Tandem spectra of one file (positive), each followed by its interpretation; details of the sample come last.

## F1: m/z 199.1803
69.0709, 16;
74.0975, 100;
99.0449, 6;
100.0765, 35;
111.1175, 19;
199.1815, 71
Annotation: By mass alone: 111.1175 C8H15+, 100.0765 C5H10NO+, 74.0975 C4H12N+, 69.0709 C5H9+. Observed at 182 s.

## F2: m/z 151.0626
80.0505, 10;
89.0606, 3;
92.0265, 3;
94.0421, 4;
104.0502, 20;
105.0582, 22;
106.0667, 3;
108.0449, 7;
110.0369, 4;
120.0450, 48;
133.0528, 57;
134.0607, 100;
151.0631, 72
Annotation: By mass alone: 108.0449 C6H6NO+, 104.0502 C7H6N+, 80.0505 C5H6N+. Observed at 178 s.

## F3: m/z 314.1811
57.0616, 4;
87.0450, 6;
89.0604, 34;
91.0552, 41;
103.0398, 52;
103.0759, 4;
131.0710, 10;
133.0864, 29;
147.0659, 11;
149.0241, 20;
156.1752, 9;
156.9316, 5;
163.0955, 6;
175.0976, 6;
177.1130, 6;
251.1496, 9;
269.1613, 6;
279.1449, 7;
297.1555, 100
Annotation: Likely magnesium adduct ion: MgC12H26N4O4+. Confidence 0.51. Observed at 195 s.

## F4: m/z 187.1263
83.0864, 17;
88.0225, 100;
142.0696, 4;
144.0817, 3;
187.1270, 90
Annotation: By mass alone: 83.0864 C6H11+. Observed at 200 s.

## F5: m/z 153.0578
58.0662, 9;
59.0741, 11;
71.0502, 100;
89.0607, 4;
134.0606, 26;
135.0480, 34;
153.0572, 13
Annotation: Not annotated. Observed at 211 s.

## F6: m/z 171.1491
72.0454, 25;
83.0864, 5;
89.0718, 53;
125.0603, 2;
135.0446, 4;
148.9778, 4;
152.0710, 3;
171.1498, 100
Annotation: By mass alone: 89.0718 C3H9N2O+, 83.0864 C6H11+, 72.0454 C3H6NO+. Observed at 197 s.

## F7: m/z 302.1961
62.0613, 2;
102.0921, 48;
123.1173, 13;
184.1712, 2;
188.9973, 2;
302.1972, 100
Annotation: By mass alone: 123.1173 C9H15+, 102.0921 C5H12NO+. Observed at 208 s.

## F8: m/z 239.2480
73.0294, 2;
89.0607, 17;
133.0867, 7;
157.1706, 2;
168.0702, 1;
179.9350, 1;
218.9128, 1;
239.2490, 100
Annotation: By mass alone: 157.1706 C9H21N2+. Observed at 180 s.

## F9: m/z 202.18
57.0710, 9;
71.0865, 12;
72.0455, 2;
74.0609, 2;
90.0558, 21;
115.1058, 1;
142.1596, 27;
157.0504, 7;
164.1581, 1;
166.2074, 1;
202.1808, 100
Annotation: By mass alone: 142.1596 C9H20N+, 90.0558 C3H8NO2+, 74.0609 C3H8NO+, 72.0455 C3H6NO+, 71.0865 C5H11+, 57.0710 C4H9+. Observed at 189 s.

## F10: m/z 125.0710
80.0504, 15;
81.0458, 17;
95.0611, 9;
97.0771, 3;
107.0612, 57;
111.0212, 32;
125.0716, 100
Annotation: By mass alone: 107.0612 C6H7N2+, 97.0771 C5H9N2+, 95.0611 C5H7N2+, 81.0458 C4H5N2+, 80.0504 C5H6N+. Observed at 192 s.

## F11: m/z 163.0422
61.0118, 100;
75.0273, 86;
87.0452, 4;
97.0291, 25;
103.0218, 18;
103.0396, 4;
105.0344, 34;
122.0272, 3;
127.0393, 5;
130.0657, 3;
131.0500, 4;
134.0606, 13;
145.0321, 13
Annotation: Unassigned. Observed at 200 s.

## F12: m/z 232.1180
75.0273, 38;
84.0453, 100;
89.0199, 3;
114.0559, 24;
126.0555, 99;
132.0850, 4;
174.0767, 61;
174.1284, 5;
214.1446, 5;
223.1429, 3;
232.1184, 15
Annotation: By mass alone: 174.1284 C12H16N+, 114.0559 C5H8NO2+, 84.0453 C4H6NO+. Often a marker: 84.0453 (glutamate or glutamine fragment); isomers are possible. Observed at 176 s.

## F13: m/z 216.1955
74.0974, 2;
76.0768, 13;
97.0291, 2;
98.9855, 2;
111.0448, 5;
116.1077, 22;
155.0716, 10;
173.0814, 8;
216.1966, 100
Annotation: By mass alone: 116.1077 C6H14NO+, 76.0768 C3H10NO+, 74.0974 C4H12N+. Observed at 210 s.

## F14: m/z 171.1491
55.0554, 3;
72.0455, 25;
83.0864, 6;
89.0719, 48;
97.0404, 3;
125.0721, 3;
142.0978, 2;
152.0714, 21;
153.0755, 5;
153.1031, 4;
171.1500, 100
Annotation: By mass alone: 89.0719 C3H9N2O+, 83.0864 C6H11+, 72.0455 C3H6NO+. Observed at 176 s.

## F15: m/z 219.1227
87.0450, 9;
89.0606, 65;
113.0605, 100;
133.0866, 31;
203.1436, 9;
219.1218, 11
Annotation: By mass alone: 133.0866 C6H13O3+, 113.0605 C6H9O2+, 89.0606 C4H9O2+, 87.0450 C4H7O2+. Often a marker: 133.0866 (polyethylene glycol unit), 89.0606 (polyethylene glycol unit); isomers are possible. Observed at 184 s.

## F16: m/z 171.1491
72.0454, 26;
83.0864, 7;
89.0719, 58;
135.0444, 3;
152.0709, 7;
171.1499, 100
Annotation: By mass alone: 89.0719 C3H9N2O+, 83.0864 C6H11+, 72.0454 C3H6NO+. Observed at 187 s.

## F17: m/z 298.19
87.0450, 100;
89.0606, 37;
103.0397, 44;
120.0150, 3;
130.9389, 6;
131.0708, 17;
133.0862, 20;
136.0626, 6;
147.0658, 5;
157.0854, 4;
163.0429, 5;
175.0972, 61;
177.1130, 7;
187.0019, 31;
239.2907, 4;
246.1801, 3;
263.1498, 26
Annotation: By mass alone: 89.0606 C4H9O2+, 87.0450 C4H7O2+. Often a marker: 89.0606 (polyethylene glycol unit); isomers are possible. Observed at 203 s.

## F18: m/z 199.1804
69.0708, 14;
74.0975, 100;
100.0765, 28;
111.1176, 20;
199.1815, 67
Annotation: By mass alone: 111.1176 C8H15+, 100.0765 C5H10NO+, 74.0975 C4H12N+, 69.0708 C5H9+. Observed at 193 s.

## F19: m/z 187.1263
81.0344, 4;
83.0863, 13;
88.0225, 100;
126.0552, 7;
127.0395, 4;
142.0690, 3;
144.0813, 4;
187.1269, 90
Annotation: By mass alone: 83.0863 C6H11+. Observed at 179 s.

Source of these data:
Organism or sample type: Mycobacterium_sp
Mass spectrometer: Q Exactive
Preparation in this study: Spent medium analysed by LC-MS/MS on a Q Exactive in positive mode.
Method: Q Exactive, positive mode, LC-MS/MS
Treatment: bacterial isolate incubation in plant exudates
Material: spent medium
Strain: URHB0044
Project: Avena isolates exudates uptake
Accession: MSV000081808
